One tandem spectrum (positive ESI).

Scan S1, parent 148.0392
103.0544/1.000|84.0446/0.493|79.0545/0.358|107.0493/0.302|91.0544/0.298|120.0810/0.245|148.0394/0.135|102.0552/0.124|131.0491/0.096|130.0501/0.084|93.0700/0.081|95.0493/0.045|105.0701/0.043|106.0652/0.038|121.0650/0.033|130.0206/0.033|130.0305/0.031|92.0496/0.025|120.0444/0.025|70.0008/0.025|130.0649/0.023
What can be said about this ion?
The ion is C8H6NO2+. A better scan would help confirm this. Some main peaks are unassigned, so the spectrum may be mixed. Eluted at 3.9 min.

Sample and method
Organism: Solanum lycopersicum
Acquired on: Q Exactive
This injection: method: Scherzo column, positive ESI, Q Exactive; material: Seed; extract: methanol-water (1:1)
Project: Tomato Endophyte Positive Mode
Repository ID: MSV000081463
